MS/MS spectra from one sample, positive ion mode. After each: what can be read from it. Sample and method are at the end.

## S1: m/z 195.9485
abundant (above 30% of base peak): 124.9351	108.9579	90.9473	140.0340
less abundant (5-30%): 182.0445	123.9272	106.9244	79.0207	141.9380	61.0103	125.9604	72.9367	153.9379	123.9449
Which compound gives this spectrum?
Likely inorganic or metal-containing ion. Confidence 0.80. Elutes at 6.4 min.

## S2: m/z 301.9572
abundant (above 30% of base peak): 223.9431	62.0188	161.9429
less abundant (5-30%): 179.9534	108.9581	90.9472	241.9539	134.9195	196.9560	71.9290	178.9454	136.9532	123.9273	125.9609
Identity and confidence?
Likely inorganic or metal-containing ion. Confidence 0.80. Elutes at 7.3 min.

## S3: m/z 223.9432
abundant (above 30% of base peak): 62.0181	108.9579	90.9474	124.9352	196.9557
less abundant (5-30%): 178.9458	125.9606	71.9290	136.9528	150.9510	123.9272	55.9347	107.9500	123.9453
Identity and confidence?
Likely inorganic or metal-containing ion. Confidence 0.80. Elutes at 6.8 min.

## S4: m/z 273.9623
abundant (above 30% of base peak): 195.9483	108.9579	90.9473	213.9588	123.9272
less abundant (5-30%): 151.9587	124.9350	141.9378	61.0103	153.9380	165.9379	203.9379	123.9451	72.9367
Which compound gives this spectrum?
Likely inorganic or metal-containing ion. Confidence 0.80. Elutes at 6.4 min.

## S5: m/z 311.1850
abundant (above 30% of base peak): 209.1167 [C12H17O3+]	237.1114 [C13H17O4+ (loss of C4H10O)]
less abundant (5-30%): 265.1799 [C16H25O3+ (loss of CH2O2)]	190.9629	293.1755	255.1227 [C13H19O5+ (loss of C4H8)]	199.0599 [C9H11O5+]
low abundance (below 5%): 153.0546 [C8H9O3+]	181.0497 [C9H9O4+]	295.1797	204.8608	154.8025	237.0394	293.0034
What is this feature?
C17H27O5+; most likely C17H26O5 as [M+H]+. No structure assigned. Confidence 0.81. Elutes at 8.5 min.

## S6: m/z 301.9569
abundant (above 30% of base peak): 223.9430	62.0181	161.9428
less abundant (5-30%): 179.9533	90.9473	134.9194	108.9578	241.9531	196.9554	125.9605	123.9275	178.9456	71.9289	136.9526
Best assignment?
Likely inorganic or metal-containing ion. Confidence 0.80. Elutes at 6.7 min.

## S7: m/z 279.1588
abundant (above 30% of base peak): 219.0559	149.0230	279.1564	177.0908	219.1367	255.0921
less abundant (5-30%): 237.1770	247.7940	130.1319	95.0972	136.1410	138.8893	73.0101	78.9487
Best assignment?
C16H23O4+; most likely C16H22O4 as [M+H]+. No structure assigned. Elutes at 6.4 min.

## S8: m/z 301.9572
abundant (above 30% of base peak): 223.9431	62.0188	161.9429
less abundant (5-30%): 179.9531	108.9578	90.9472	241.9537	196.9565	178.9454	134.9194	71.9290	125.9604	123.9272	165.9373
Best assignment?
Likely inorganic or metal-containing ion. Confidence 0.80. Elutes at 8.7 min.

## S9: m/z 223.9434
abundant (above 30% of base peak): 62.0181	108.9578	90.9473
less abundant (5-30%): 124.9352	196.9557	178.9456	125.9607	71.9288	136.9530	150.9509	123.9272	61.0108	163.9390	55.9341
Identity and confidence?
Likely inorganic or metal-containing ion. Confidence 0.80. Elutes at 7.6 min.

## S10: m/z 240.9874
abundant (above 30% of base peak): 180.9838 [C5H3FN2NaOS+ (loss of C2H4S)]	162.9733	120.9805
less abundant (5-30%): 102.9699	84.9593	198.9943	138.9911	203.9997
low abundance (below 5%): 209.1167	152.9899	143.9966
Best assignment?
Ion formula probably C7H7FN2NaOS2+. Confidence 0.51. Elutes at 7.6 min.

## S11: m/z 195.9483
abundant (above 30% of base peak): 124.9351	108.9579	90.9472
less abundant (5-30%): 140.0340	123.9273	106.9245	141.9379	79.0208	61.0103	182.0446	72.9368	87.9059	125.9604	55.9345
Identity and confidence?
Likely inorganic or metal-containing ion. Confidence 0.80. Elutes at 7.0 min.

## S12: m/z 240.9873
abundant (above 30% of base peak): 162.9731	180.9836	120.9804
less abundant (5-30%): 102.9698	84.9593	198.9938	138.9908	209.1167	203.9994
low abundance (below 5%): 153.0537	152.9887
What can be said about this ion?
Likely inorganic or metal-containing ion. Confidence 0.80. Elutes at 12.4 min.

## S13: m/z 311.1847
abundant (above 30% of base peak): 209.1168 [C12H17O3+]	237.1118 [C13H17O4+ (loss of C4H10O)]
less abundant (5-30%): 265.1794 [C16H25O3+ (loss of CH2O2)]	153.0538 [C8H9O3+]	255.1222 [C13H19O5+ (loss of C4H8)]	191.1055 [C12H15O2+]	167.1059 [C10H15O2+]
low abundance (below 5%): 181.0479	293.1742 [C17H25O4+ (loss of H2O)]	57.0699	311.1822 [precursor]	187.1092	111.0436	190.9606
Best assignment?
C17H27O5+; most likely C17H26O5 as [M+H]+. No structure assigned. Confidence 0.82. Elutes at 11.3 min.

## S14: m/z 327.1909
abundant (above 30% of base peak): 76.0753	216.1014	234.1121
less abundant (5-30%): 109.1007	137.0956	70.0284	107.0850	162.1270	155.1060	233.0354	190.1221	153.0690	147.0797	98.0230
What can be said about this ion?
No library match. Candidate ion formulas, none certain: C16H27N2O5+ (score 0.64, explains 86%). The first would be C16H26N2O5 as [M+H]+. Assuming C16H27N2O5+: main product ions: 234.1121 C13H16NO3+, 216.1014 C13H14NO2+, 190.1221 C12H16NO+, 162.1270 C11H16N+, 155.1060 C9H15O2+, 153.0690 C12H9+, 147.0797 C10H11O+, 137.0956 C9H13O+, 109.1007 C8H13+, 107.0850 C8H11+, 98.0230 C4H4NO2+, 76.0753 C3H10NO+, 70.0284 C3H4NO+. Elutes at 11.7 min.

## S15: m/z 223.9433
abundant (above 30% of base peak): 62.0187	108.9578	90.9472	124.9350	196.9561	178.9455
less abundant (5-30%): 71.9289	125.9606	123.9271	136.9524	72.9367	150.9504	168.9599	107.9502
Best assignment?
Likely inorganic or metal-containing ion. Confidence 0.80. Elutes at 8.7 min.

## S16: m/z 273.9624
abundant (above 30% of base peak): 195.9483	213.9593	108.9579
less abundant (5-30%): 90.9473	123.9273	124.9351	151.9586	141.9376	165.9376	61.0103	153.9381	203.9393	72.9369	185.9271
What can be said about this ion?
Likely inorganic or metal-containing ion. Confidence 0.80. Elutes at 11.8 min.

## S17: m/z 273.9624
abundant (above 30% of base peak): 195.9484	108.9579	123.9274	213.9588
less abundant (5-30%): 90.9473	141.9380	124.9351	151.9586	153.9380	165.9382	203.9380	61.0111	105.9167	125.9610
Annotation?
Likely inorganic or metal-containing ion. Confidence 0.80. Elutes at 8.4 min.

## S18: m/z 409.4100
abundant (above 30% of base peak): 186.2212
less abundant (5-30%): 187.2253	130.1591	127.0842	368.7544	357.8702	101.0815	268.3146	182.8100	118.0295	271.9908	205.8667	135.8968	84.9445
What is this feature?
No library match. No formula scored well. Elutes at 6.9 min.

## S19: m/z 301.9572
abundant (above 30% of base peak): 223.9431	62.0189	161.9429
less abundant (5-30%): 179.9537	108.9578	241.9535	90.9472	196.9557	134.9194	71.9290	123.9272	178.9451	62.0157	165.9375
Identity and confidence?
Likely inorganic or metal-containing ion. Confidence 0.80. Elutes at 8.1 min.

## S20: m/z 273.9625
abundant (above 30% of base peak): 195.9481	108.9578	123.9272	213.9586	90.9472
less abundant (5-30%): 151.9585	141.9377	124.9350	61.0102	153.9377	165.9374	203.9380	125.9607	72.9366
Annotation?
Likely inorganic or metal-containing ion. Confidence 0.80. Elutes at 8.0 min.

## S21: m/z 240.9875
abundant (above 30% of base peak): 180.9839 [C5H3FN2NaOS+ (loss of C2H4S)]	162.9733	120.9805
less abundant (5-30%): 102.9699	198.9943	84.9593	138.9912	204.0000	209.1170
low abundance (below 5%): 152.9893	143.9966	223.0309	153.0544
Annotation?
Ion formula probably C7H7FN2NaOS2+. Confidence 0.51. Elutes at 8.3 min.

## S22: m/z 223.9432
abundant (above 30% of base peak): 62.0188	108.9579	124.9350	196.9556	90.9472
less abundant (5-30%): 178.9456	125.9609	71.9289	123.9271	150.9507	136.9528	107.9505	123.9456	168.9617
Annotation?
Likely inorganic or metal-containing ion. Confidence 0.80. Elutes at 11.8 min.

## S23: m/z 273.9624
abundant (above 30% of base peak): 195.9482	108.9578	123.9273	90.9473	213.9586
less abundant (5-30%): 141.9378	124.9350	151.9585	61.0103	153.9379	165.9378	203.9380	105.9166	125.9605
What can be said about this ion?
Likely inorganic or metal-containing ion. Confidence 0.80. Elutes at 6.8 min.

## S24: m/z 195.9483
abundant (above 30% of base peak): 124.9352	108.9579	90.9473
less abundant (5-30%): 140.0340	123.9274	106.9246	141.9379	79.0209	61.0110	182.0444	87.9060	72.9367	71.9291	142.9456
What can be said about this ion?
Likely inorganic or metal-containing ion. Confidence 0.80. Elutes at 11.5 min.

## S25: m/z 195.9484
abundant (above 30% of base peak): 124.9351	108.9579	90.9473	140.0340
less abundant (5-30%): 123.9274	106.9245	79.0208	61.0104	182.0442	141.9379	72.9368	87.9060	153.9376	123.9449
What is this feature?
Likely inorganic or metal-containing ion. Confidence 0.80. Elutes at 8.1 min.

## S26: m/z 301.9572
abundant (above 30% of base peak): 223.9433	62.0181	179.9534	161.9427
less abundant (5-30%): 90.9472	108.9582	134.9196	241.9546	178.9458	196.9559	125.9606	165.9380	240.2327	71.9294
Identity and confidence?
Likely inorganic or metal-containing ion. Confidence 0.80. Elutes at 12.8 min.

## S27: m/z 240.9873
abundant (above 30% of base peak): 180.9838 [C5H3FN2NaOS+ (loss of C2H4S)]	162.9733	120.9805
less abundant (5-30%): 198.9942	102.9699	84.9593	138.9911	203.9995
low abundance (below 5%): 209.1169	143.9969	152.9889
What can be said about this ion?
Ion formula probably C7H7FN2NaOS2+. Confidence 0.51. Elutes at 7.2 min.

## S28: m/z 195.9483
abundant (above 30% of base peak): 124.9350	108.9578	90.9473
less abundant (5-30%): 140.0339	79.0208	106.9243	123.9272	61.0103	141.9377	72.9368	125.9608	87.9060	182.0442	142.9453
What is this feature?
Likely inorganic or metal-containing ion. Confidence 0.80. Elutes at 12.7 min.

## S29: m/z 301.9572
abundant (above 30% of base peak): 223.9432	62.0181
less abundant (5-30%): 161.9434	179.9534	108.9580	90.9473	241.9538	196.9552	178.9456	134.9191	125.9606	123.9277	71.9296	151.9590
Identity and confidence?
Likely inorganic or metal-containing ion. Confidence 0.80. Elutes at 11.4 min.

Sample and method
MS platform: LTQ Orbitrap Elite
Study design: Non-targeted LC-MS/MS of the exometabolome of an Ostreopsis dinoflagellate culture. Supernatant was extracted on PPL cartridges at pH 2 and pH 8 and compared with blanks and a palytoxin standard.
Preparation in this study: Culture supernatant extracted by solid phase extraction on PPL at pH 2 or pH 8, eluted with methanol; LC-MS/MS on LTQ Orbitrap Elite, HCD 25 fragmentation in some runs.
This injection: run type: standard; material: palytoxin standard
Project: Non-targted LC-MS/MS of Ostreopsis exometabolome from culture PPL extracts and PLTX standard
Tags: Ostreopsis, DOM, exometabolome
